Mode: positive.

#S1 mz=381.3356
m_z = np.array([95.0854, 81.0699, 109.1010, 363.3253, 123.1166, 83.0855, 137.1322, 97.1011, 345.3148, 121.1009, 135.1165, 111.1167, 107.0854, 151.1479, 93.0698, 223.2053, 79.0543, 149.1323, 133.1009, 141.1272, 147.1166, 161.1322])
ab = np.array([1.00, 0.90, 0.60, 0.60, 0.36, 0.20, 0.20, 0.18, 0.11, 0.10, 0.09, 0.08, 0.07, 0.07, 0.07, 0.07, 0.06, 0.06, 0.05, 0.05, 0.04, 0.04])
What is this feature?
Mass differences fit H2O to 363.3253, 2 H2O to 345.3148. Fragment formulas: 363.3253 C24H43O2+, 109.1010 C8H13+, 95.0854 C7H11+, 81.0699 C6H9+. Tentatively the lipid FA 24:1;O2 (C24H46O4, [M+H-H2O]+). Confidence 0.67. It comes off at 6.9 min.

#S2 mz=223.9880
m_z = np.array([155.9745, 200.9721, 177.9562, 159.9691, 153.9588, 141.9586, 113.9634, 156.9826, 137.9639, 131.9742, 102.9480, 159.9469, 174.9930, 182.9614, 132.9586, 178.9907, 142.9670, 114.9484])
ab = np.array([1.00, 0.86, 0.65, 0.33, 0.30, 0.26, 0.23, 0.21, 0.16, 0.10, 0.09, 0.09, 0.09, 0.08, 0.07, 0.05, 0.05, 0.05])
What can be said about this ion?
Reads as inorganic or metal-containing ion. Confidence 0.80. It comes off at 7.1 min.

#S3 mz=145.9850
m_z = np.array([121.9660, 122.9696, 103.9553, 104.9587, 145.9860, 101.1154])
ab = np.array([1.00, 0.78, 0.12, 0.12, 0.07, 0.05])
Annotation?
Reads as inorganic or metal-containing ion. Confidence 0.80. It comes off at 7.1 min.

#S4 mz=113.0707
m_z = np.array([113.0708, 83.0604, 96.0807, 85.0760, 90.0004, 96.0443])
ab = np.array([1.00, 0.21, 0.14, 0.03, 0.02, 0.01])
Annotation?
Mass differences fit CO to 85.0760, CH2O to 83.0604. Main product ions: 85.0760 C4H9N2+, 83.0604 C4H7N2+. C5H9N2O+; most likely C5H8N2O as [M+H]+. No structure assigned. Confidence 0.83. It comes off at 7.1 min.
Possible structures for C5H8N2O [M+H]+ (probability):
(1-methylpyrazol-4-yl)methanol, Cn1cc(CO)cn1 0.04
2H-pyrimidin-1-ylmethanol, OCN1C=CC=NC1 0.04
(2-methylpyrazol-3-yl)methanol, Cn1nccc1CO 0.04
(4-methylpyrazol-1-yl)methanol, Cc1cnn(CO)c1 0.04
not listed 0.84

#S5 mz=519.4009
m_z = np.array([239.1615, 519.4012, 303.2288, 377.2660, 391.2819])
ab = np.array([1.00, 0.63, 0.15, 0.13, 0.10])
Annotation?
Best ion formula, uncertain: C30H56NaO5+. This ion alone may not settle the call. Confidence 0.72. It comes off at 7.2 min.

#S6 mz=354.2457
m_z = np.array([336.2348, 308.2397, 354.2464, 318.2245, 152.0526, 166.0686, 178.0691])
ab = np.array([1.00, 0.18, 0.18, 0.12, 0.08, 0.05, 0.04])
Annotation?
Mass differences fit H2O to 336.2348, 2 H2O to 318.2245, CH2O2 to 308.2397. Fragment formulas: 336.2348 C20H34NOS+, 318.2245 C20H32NS+, 308.2397 C19H34NS+, 178.0691 C10H12NS+, 166.0686 C9H12NS+, 152.0526 C8H10NS+. Best ion formula, uncertain: C20H36NO2S+. Confidence 0.53. It comes off at 7.2 min.

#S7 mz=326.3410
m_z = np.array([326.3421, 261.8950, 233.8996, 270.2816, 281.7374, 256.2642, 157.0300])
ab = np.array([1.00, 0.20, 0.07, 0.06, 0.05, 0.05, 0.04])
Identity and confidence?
Ion formula C21H44NO+; adduct and structure open. A better scan would help confirm this. It comes off at 7.2 min.

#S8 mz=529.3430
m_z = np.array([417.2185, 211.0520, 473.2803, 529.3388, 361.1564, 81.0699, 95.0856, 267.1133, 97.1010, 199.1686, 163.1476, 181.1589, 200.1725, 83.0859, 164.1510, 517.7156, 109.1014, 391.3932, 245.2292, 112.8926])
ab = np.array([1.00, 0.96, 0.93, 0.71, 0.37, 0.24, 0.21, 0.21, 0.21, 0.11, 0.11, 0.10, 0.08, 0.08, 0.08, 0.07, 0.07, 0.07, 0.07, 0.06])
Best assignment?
Mass differences fit C4H8 to 473.2803. Fragments with one fitting formula: 163.1476 C12H19+, 109.1014 C8H13+, 97.1010 C7H13+, 95.0856 C7H11+, 83.0859 C6H11+, 81.0699 C6H9+. Candidate ion formulas, none certain: C32H50O4P+ 0.39. It comes off at 7.2 min.

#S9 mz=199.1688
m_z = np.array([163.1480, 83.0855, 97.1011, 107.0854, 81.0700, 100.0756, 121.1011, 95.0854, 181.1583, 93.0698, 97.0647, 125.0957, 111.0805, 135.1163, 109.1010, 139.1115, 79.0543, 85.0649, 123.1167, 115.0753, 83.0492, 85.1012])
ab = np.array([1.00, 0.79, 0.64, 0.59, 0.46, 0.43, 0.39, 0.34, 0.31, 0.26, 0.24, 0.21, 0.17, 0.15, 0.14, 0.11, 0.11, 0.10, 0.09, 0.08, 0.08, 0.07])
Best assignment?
Mass differences fit H2O to 181.1583, 2 H2O to 163.1480. Assigned ions: 163.1480 C12H19+, 83.0855 C6H11+. Tentatively 5-Dodecanolide, CCCCCCCC1CCCC(=O)O1 (C12H22O2, [M+H]+). Class: Lactones. Confidence 0.57. It comes off at 7.2 min.
Possible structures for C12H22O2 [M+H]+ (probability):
5-Dodecanolide, CCCCCCCC1CCCC(=O)O1 0.57
gamma-Dodecalactone, CCCCCCCCC1CCC(=O)O1 0.05
7-Hexyloxepan-2-one, CCCCCCC1CCCCC(=O)O1 0.05
not listed 0.33

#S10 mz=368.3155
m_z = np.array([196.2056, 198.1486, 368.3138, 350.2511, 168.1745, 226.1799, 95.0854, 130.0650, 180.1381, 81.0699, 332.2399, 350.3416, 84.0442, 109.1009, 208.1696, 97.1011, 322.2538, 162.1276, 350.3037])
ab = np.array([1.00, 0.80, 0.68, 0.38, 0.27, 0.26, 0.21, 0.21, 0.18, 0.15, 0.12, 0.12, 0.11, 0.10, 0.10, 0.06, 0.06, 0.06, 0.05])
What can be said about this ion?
Best ion formula, uncertain: C22H42NO3+. Confidence 0.77. It comes off at 7.3 min.

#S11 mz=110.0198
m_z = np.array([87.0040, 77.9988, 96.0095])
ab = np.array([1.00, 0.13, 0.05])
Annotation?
Probably not a sample metabolite as such: magnesium adduct ion, MgC2H4N3O+. A better scan would help confirm this. Confidence 0.90. It comes off at 7.3 min.

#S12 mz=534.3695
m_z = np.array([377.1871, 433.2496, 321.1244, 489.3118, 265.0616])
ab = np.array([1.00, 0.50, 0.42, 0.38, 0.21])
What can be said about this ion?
Mass differences fit C2H7N to 489.3118. Candidate ion formulas, none certain: C31H53NO4P+ 0.38. It comes off at 7.4 min.

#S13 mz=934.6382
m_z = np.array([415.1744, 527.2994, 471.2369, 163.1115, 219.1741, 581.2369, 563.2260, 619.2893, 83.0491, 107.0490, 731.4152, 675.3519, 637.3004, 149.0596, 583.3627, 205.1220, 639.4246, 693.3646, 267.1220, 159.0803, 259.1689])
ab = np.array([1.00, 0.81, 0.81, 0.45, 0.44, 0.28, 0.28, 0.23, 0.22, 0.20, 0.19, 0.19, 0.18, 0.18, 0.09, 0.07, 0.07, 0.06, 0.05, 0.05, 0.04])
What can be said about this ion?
Fragments: 527.2994 C31H43O7+, 471.2369 C27H35O7+, 415.1744 C23H27O7+, 163.1115 C11H15O+. [M+NH4]+ of C56H84O10, probably CC(C)(C)c1cc(CCC(=O)OCC(CO)(COC(=O)CCc2cc(C(C)(C)C)c(O)c(C(C)(C)C)c2)COC(=O)CCc2cc(C(C)(C)C)c(O)c(C(C)(C)C)c2)cc(C(C)(C)C)c1O. Confidence 0.75. It comes off at 7.5 min.
Possible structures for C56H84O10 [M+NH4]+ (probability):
CC(C)(C)c1cc(CCC(=O)OCC(CO)(COC(=O)CCc2cc(C(C)(C)C)c(O)c(C(C)(C)C)c2)COC(=O)CCc2cc(C(C)(C)C)c(O)c(C(C)(C)C)c2)cc(C(C)(C)C)c1O 0.75
not listed 0.25

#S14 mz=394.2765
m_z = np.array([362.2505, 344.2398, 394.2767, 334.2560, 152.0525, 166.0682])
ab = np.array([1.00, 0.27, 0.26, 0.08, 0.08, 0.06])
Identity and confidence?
Mass differences fit CH4O to 362.2505. Best ion formula, uncertain: C23H40NO2S+. A better scan would help confirm this. Confidence 0.68. It comes off at 7.6 min.

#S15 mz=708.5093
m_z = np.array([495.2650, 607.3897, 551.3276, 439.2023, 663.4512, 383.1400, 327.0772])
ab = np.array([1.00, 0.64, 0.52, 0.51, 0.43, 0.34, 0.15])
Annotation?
Mass differences fit C2H7N to 663.4512. Candidate ion formulas, none certain: C44H71NO4P+ 0.11. It comes off at 7.7 min.

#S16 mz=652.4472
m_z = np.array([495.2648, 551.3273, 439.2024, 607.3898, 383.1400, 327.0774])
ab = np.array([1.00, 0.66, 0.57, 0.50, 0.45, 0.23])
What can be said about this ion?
Mass differences fit C2H7N to 607.3898. Candidate ion formulas, none certain: C40H63NO4P+ 0.17. It comes off at 8.1 min.

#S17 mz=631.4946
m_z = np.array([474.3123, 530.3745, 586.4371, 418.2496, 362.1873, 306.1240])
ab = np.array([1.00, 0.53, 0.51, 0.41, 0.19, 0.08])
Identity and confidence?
Mass differences fit C2H7N to 586.4371. Candidate ion formulas, none certain: C40H68KN2O+ 0.09. It comes off at 8.2 min.

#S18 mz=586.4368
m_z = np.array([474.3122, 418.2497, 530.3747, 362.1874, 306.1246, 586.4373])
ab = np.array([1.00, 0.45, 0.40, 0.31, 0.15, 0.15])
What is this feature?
Mass differences fit C4H8 to 530.3747. C36H61NO3P+; most likely C36H60NO3P as [M+H]+. No structure assigned. Class: Benzene and substituted derivatives. Confidence 0.82. It comes off at 8.2 min.
Possible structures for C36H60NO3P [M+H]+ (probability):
CCCCN(CCCC)P(=O)(Oc1ccc(C(C)(C)C)cc1C(C)(C)C)Oc1ccc(C(C)(C)C)cc1C(C)(C)C (in silico) 0.11
CC(C)(C)c1cc(C(C)(C)C)c(OP(N)(=O)Oc2c(C(C)(C)C)cc(C(C)(C)C)cc2C(C)(C)C)c(C(C)(C)C)c1 (in silico) 0.03
not listed 0.86

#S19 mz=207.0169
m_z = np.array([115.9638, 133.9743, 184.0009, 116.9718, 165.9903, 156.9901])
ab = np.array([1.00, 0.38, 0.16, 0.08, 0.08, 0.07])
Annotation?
Reads as inorganic or metal-containing ion. A better scan would help confirm this. Confidence 0.78. It comes off at 8.7 min.

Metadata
Source: Homo sapiens
Instrument: Q Exactive
Clinical group: no disease reported
Method: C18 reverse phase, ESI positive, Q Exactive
Extract: methanol-water (1:1)
Material: tooth powder
Data set: phase2 1000 teeth
MassIVE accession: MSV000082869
